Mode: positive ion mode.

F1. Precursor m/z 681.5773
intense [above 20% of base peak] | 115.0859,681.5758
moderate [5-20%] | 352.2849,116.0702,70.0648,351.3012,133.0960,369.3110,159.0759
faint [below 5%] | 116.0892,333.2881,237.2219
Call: Tentatively CCCCCCCCCCCCCC(CC(=O)NC(CCCN)C(=O)O)OC(=O)CC(O)CCCCCCCC1CC1CCCCCC or a related isomer (C40H76N2O6, [M+H]+). Class: Carboxylic acids and derivatives. RT 16.4 min.
Assigned peaks: 681.5758: C40H77N2O6+ (precursor); 159.0759: C6H11N2O3+; 133.0960: C5H13N2O2+; 116.0702: C5H10NO2+; 115.0859: C5H11N2O+; 70.0648: C4H8N+
Candidates for C40H76N2O6 [M+H]+, with the chance of each: CCCCCCCCCCCCCC(CC(=O)NC(CCCN)C(=O)O)OC(=O)C(O)CCCCCCCCC1CC1CCCCCC: 0.30; CCCCCCCCCCCCCC(CC(=O)NC(CCCN)C(=O)O)OC(=O)CC(O)CCCCCCCC1CC1CCCCCC: 0.30; not listed: 0.40

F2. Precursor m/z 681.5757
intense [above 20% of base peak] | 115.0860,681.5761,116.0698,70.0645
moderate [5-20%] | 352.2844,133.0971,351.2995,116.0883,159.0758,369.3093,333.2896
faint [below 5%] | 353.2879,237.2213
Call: Tentatively CCCCCCCCCCCCCC(CC(=O)NC(CCCN)C(=O)O)OC(=O)CC(O)CCCCCCCC1CC1CCCCCC or a related isomer (C40H76N2O6, [M+H]+). Class: Carboxylic acids and derivatives. RT 16.4 min.
Assigned peaks: 681.5761: C40H77N2O6+ (precursor); 369.3093: C21H41N2O3+; 352.2844: C21H38NO3+; 333.2896: C21H37N2O+; 159.0758: C6H11N2O3+; 133.0971: C5H13N2O2+; 116.0698: C5H10NO2+; 115.0860: C5H11N2O+; 70.0645: C4H8N+
Candidates for C40H76N2O6 [M+H]+, with the chance of each: CCCCCCCCCCCCCC(CC(=O)NC(CCCN)C(=O)O)OC(=O)C(O)CCCCCCCCC1CC1CCCCCC: 0.30; CCCCCCCCCCCCCC(CC(=O)NC(CCCN)C(=O)O)OC(=O)CC(O)CCCCCCCC1CC1CCCCCC: 0.30; not listed: 0.40

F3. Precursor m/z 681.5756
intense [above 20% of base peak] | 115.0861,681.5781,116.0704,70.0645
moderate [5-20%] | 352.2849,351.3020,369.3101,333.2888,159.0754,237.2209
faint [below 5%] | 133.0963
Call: Tentatively CCCCCCCCCCCCCC(CC(=O)NC(CCCN)C(=O)O)OC(=O)CC(O)CCCCCCCC1CC1CCCCCC or a related isomer (C40H76N2O6, [M+H]+). Class: Carboxylic acids and derivatives. RT 16.6 min.
Assigned peaks: 681.5781: C40H77N2O6+ (precursor); 351.3020: C26H39+; 333.2888: C21H37N2O+; 237.2209: C16H29O+; 159.0754: C6H11N2O3+; 133.0963: C5H13N2O2+; 116.0704: C5H10NO2+; 115.0861: C5H11N2O+; 70.0645: C4H8N+
Candidates for C40H76N2O6 [M+H]+, with the chance of each: CCCCCCCCCCCCCC(CC(=O)NC(CCCN)C(=O)O)OC(=O)C(O)CCCCCCCCC1CC1CCCCCC: 0.30; CCCCCCCCCCCCCC(CC(=O)NC(CCCN)C(=O)O)OC(=O)CC(O)CCCCCCCC1CC1CCCCCC: 0.30; not listed: 0.40

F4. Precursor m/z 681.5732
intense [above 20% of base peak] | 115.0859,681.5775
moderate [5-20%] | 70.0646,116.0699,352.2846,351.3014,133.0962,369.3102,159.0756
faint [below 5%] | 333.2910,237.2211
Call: Tentatively CCCCCCCCCCCCCC(CC(=O)NC(CCCN)C(=O)O)OC(=O)CC(O)CCCCCCCC1CC1CCCCCC or a related isomer (C40H76N2O6, [M+H]+). Class: Carboxylic acids and derivatives. RT 16.7 min.
Assigned peaks: 681.5775: C40H77N2O6+ (precursor); 352.2846: C21H38NO3+; 333.2910: C21H37N2O+; 237.2211: C16H29O+; 159.0756: C6H11N2O3+; 133.0962: C5H13N2O2+; 116.0699: C5H10NO2+; 115.0859: C5H11N2O+; 70.0646: C4H8N+
Candidates for C40H76N2O6 [M+H]+, with the chance of each: CCCCCCCCCCCCCC(CC(=O)NC(CCCN)C(=O)O)OC(=O)C(O)CCCCCCCCC1CC1CCCCCC: 0.30; CCCCCCCCCCCCCC(CC(=O)NC(CCCN)C(=O)O)OC(=O)CC(O)CCCCCCCC1CC1CCCCCC: 0.30; not listed: 0.40

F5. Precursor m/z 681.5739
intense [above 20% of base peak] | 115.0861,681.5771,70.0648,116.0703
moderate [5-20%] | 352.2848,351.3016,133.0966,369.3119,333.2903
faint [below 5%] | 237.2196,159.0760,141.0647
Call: Tentatively CCCCCCCCCCCCCC(CC(=O)NC(CCCN)C(=O)O)OC(=O)CC(O)CCCCCCCC1CC1CCCCCC or a related isomer (C40H76N2O6, [M+H]+). Class: Carboxylic acids and derivatives. RT 16.7 min.
Assigned peaks: 681.5771: C40H77N2O6+ (precursor); 352.2848: C21H38NO3+; 333.2903: C21H37N2O+; 237.2196: C16H29O+; 133.0966: C5H13N2O2+; 116.0703: C5H10NO2+; 115.0861: C5H11N2O+; 70.0648: C4H8N+
Candidates for C40H76N2O6 [M+H]+, with the chance of each: CCCCCCCCCCCCCC(CC(=O)NC(CCCN)C(=O)O)OC(=O)C(O)CCCCCCCCC1CC1CCCCCC: 0.30; CCCCCCCCCCCCCC(CC(=O)NC(CCCN)C(=O)O)OC(=O)CC(O)CCCCCCCC1CC1CCCCCC: 0.30; not listed: 0.40

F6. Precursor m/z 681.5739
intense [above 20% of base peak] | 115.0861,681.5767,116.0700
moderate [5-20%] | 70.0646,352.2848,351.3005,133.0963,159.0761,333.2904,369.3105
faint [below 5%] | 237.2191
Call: Tentatively CCCCCCCCCCCCCC(CC(=O)NC(CCCN)C(=O)O)OC(=O)CC(O)CCCCCCCC1CC1CCCCCC or a related isomer (C40H76N2O6, [M+H]+). Class: Carboxylic acids and derivatives. RT 16.9 min.
Assigned peaks: 681.5767: C40H77N2O6+ (precursor); 352.2848: C21H38NO3+; 333.2904: C21H37N2O+; 159.0761: C6H11N2O3+; 133.0963: C5H13N2O2+; 116.0700: C5H10NO2+; 115.0861: C5H11N2O+; 70.0646: C4H8N+
Candidates for C40H76N2O6 [M+H]+, with the chance of each: CCCCCCCCCCCCCC(CC(=O)NC(CCCN)C(=O)O)OC(=O)C(O)CCCCCCCCC1CC1CCCCCC: 0.30; CCCCCCCCCCCCCC(CC(=O)NC(CCCN)C(=O)O)OC(=O)CC(O)CCCCCCCC1CC1CCCCCC: 0.30; not listed: 0.40

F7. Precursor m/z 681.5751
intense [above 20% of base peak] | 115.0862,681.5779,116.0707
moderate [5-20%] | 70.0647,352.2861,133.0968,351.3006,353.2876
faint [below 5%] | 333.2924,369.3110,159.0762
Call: Tentatively CCCCCCCCCCCCCC(CC(=O)NC(CCCN)C(=O)O)OC(=O)CC(O)CCCCCCCC1CC1CCCCCC or a related isomer (C40H76N2O6, [M+H]+). Class: Carboxylic acids and derivatives. RT 16.9 min.
Assigned peaks: 681.5779: C40H77N2O6+ (precursor); 159.0762: C6H11N2O3+; 133.0968: C5H13N2O2+; 116.0707: C5H10NO2+; 115.0862: C5H11N2O+; 70.0647: C4H8N+
Candidates for C40H76N2O6 [M+H]+, with the chance of each: CCCCCCCCCCCCCC(CC(=O)NC(CCCN)C(=O)O)OC(=O)C(O)CCCCCCCCC1CC1CCCCCC: 0.30; CCCCCCCCCCCCCC(CC(=O)NC(CCCN)C(=O)O)OC(=O)CC(O)CCCCCCCC1CC1CCCCCC: 0.30; not listed: 0.40

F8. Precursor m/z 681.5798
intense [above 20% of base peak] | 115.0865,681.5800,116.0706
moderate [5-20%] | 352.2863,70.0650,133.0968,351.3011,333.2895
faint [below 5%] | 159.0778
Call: Tentatively CCCCCCCCCCCCCC(CC(=O)NC(CCCN)C(=O)O)OC(=O)CC(O)CCCCCCCC1CC1CCCCCC or a related isomer (C40H76N2O6, [M+H]+). Class: Carboxylic acids and derivatives. RT 16.9 min.
Assigned peaks: 681.5800: C40H77N2O6+ (precursor); 333.2895: C21H37N2O+; 133.0968: C5H13N2O2+; 116.0706: C5H10NO2+; 115.0865: C5H11N2O+; 70.0650: C4H8N+
Candidates for C40H76N2O6 [M+H]+, with the chance of each: CCCCCCCCCCCCCC(CC(=O)NC(CCCN)C(=O)O)OC(=O)C(O)CCCCCCCCC1CC1CCCCCC: 0.30; CCCCCCCCCCCCCC(CC(=O)NC(CCCN)C(=O)O)OC(=O)CC(O)CCCCCCCC1CC1CCCCCC: 0.30; not listed: 0.40

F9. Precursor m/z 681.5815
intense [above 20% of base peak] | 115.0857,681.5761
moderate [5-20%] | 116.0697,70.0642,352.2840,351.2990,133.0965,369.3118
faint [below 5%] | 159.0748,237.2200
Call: Tentatively CCCCCCCCCCCCCC(CC(=O)NC(CCCN)C(=O)O)OC(=O)CC(O)CCCCCCCC1CC1CCCCCC or a related isomer (C40H76N2O6, [M+H]+). Class: Carboxylic acids and derivatives. RT 17.2 min.
Assigned peaks: 681.5761: C40H77N2O6+ (precursor); 352.2840: C21H38NO3+; 351.2990: C21H39N2O2+; 133.0965: C5H13N2O2+; 116.0697: C5H10NO2+; 115.0857: C5H11N2O+; 70.0642: C4H8N+
Candidates for C40H76N2O6 [M+H]+, with the chance of each: CCCCCCCCCCCCCC(CC(=O)NC(CCCN)C(=O)O)OC(=O)C(O)CCCCCCCCC1CC1CCCCCC: 0.30; CCCCCCCCCCCCCC(CC(=O)NC(CCCN)C(=O)O)OC(=O)CC(O)CCCCCCCC1CC1CCCCCC: 0.30; not listed: 0.40

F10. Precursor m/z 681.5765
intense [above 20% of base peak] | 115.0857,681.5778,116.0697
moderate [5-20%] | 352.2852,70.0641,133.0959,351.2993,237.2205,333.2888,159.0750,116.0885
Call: Tentatively CCCCCCCCCCCCCC(CC(=O)NC(CCCN)C(=O)O)OC(=O)CC(O)CCCCCCCC1CC1CCCCCC or a related isomer (C40H76N2O6, [M+H]+). Class: Carboxylic acids and derivatives. RT 17.2 min.
Assigned peaks: 681.5778: C40H77N2O6+ (precursor); 351.2993: C21H39N2O2+; 333.2888: C21H37N2O+; 237.2205: C16H29O+; 159.0750: C6H11N2O3+; 133.0959: C5H13N2O2+; 116.0697: C5H10NO2+; 115.0857: C5H11N2O+; 70.0641: C4H8N+
Candidates for C40H76N2O6 [M+H]+, with the chance of each: CCCCCCCCCCCCCC(CC(=O)NC(CCCN)C(=O)O)OC(=O)C(O)CCCCCCCCC1CC1CCCCCC: 0.30; CCCCCCCCCCCCCC(CC(=O)NC(CCCN)C(=O)O)OC(=O)CC(O)CCCCCCCC1CC1CCCCCC: 0.30; not listed: 0.40

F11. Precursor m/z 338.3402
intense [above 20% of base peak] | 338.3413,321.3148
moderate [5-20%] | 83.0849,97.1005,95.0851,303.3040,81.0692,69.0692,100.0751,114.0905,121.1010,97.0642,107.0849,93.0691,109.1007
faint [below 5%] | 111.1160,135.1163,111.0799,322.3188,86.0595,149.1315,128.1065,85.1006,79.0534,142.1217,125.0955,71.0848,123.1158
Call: Ion C22H44NO+, likely [M+H]+ of C22H43NO; structure open. Class: Fatty Acyls. RT 17.8 min.
Assigned peaks: 338.3413: C22H44NO+ (precursor); 321.3148: C22H41O+ (NH3 lost); 303.3040: C22H39+ (H2O + NH3 lost); 149.1315: C11H17+; 142.1217: C8H16NO+; 135.1163: C10H15+; 128.1065: C7H14NO+; 125.0955: C8H13O+; 123.1158: C9H15+; 121.1010: C9H13+; 114.0905: C6H12NO+; 111.1160: C8H15+; 111.0799: C7H11O+; 109.1007: C8H13+; 107.0849: C8H11+; 100.0751: C5H10NO+; 97.1005: C7H13+; 97.0642: C6H9O+; 95.0851: C7H11+; 93.0691: C7H9+; 86.0595: C4H8NO+; 85.1006: C6H13+; 83.0849: C6H11+; 81.0692: C6H9+; 79.0534: C6H7+; 71.0848: C5H11+; 69.0692: C5H9+

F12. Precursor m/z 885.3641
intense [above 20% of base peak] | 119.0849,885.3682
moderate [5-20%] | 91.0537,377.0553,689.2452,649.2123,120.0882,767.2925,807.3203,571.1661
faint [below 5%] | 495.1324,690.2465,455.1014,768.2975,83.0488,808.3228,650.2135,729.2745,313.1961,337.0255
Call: Tentatively CC(C)(c1ccccc1)c1ccc(OP2(=O)OCC3(CO2)COP(=O)(Oc2ccc(C(C)(C)c4ccccc4)cc2C(C)(C)c2ccccc2)OC3)c(C(C)(C)c2ccccc2)c1 (C53H58O8P2, [M+H]+). A better scan would help confirm this. RT 17.9 min.
Assigned peaks: 885.3682: C53H59O8P2+ (precursor); 807.3203: C47H53O8P2+ (C6H6 lost); 119.0849: C9H11+; 91.0537: C7H7+
Candidates for C53H58O8P2 [M+H]+, with the chance of each: CC(C)(c1ccccc1)c1ccc(OP2(=O)OCC3(CO2)COP(=O)(Oc2ccc(C(C)(C)c4ccccc4)cc2C(C)(C)c2ccccc2)OC3)c(C(C)(C)c2ccccc2)c1: 0.52; not listed: 0.48

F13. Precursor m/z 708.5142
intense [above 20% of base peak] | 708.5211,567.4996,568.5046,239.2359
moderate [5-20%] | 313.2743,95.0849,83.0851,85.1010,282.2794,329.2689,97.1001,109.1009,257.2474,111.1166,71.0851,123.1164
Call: Tentative formulas, best first: C37H75NO9P+ (score 0.48, explains 100%). Neutral losses: C2H8NO4P to 567.4996. Low-mass fragments fit 123.1164 C9H15+, 111.1166 C8H15+, 109.1009 C8H13+, 97.1001 C7H13+, 95.0849 C7H11+, 85.1010 C6H13+, 83.0851 C6H11+, 71.0851 C5H11+. RT 17.9 min.

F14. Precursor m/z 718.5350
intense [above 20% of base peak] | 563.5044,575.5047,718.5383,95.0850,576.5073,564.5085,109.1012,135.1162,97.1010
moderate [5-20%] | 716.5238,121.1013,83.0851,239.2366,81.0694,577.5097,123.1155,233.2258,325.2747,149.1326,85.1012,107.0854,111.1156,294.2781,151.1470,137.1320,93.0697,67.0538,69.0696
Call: Ion C39H77NO8P+, likely [M+H]+ of C39H76NO8P; structure open. Class: Glycerophospholipids. RT 18.0 min.
Assigned peaks: 718.5383: C39H77NO8P+ (precursor); 575.5047: C37H67O4+; 563.5044: C36H67O4+; 294.2781: C19H36NO+; 239.2366: C16H31O+; 233.2258: C17H29+; 151.1470: C11H19+; 149.1326: C11H17+; 137.1320: C10H17+; 135.1162: C10H15+; 123.1155: C9H15+; 121.1013: C9H13+; 111.1156: C8H15+; 109.1012: C8H13+; 107.0854: C8H11+; 97.1010: C7H13+; 95.0850: C7H11+; 93.0697: C7H9+; 85.1012: C6H13+; 83.0851: C6H11+; 81.0694: C6H9+; 69.0696: C5H9+; 67.0538: C5H7+
Candidates for C39H76NO8P [M+H]+, with the chance of each: CCCCCCCCC=CCCCCCCCC(=O)OCC(COP(=O)(O)OCCNC)OC(=O)CCCCCCCCCCCCCC: 0.08; CCCCCCCC=CCCCCCCCC(=O)OC(COC(=O)CCCCCCCCCCCCCCC)COP(=O)(O)OCCNC (in silico): 0.03; not listed: 0.89

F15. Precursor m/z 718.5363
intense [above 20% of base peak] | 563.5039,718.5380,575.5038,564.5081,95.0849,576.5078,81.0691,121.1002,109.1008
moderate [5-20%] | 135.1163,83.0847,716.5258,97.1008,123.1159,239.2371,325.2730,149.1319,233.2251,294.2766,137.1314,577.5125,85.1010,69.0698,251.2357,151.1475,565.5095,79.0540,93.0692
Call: Likely the lipid PE 34:1 (C39H76NO8P, [M+H]+). RT 18.1 min.
Assigned peaks: 718.5380: C39H77NO8P+ (precursor); 576.5078: C33H71NO4P+; 575.5038: C37H67O4+; 563.5039: C36H67O4+; 325.2730: C20H37O3+; 294.2766: C19H36NO+; 251.2357: C17H31O+; 239.2371: C16H31O+; 233.2251: C17H29+; 151.1475: C11H19+; 149.1319: C11H17+; 137.1314: C10H17+; 135.1163: C10H15+; 123.1159: C9H15+; 121.1002: C9H13+; 109.1008: C8H13+; 97.1008: C7H13+; 95.0849: C7H11+; 93.0692: C7H9+; 85.1010: C6H13+; 83.0847: C6H11+; 81.0691: C6H9+; 79.0540: C6H7+; 69.0698: C5H9+

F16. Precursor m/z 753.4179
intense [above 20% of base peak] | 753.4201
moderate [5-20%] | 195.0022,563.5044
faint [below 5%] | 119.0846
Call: Reads as siloxane background ion. A better scan would help confirm this. RT 19.3 min.

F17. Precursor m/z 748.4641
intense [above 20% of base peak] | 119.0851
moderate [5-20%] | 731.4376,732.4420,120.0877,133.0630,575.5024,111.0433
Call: Tentative formulas, best first: C40H66N3O10+ (score 0.10, explains 100%). Neutral losses: NH3 to 731.4376. Low-mass fragments fit 119.0851 C9H11+. RT 19.3 min.

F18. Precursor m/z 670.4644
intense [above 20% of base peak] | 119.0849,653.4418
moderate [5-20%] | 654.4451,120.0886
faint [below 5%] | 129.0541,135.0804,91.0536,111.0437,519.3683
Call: Tentative composition C40H64NO7+. RT 19.4 min.
Assigned peaks: 653.4418: C40H61O7+ (NH3 lost); 129.0541: C6H9O3+; 119.0849: C9H11+

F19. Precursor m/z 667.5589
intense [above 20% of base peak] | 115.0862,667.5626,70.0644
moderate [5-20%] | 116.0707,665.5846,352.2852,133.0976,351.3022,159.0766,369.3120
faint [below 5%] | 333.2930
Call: Ion C39H75N2O6+, likely [M+H]+ of C39H74N2O6; structure open. Class: Carboxylic acids and derivatives. RT 21.1 min.
Assigned peaks: 667.5626: C39H75N2O6+ (precursor); 369.3120: C21H41N2O3+; 351.3022: C26H39+; 159.0766: C6H11N2O3+; 133.0976: C5H13N2O2+; 116.0707: C5H10NO2+; 115.0862: C5H11N2O+; 70.0644: C4H8N+
Candidates for C39H74N2O6 [M+H]+, with the chance of each: CCCCCCC=CCCCCCCCC(O)CC(=O)OC(CCCCCCCCCCCCC)CC(=O)NC(CCCN)C(=O)O (in silico): 0.11; not listed: 0.89

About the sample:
Species: Burkholderia
Instrument: impact
Preparation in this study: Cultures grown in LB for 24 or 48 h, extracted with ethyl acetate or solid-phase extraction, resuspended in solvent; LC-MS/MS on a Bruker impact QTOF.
This injection: time: 24 h; medium: LB; strain: Burkholderia cenocepacia C5424; extract: ethyl acetate
Project: Burkholderia trimethoprim LB
Accession: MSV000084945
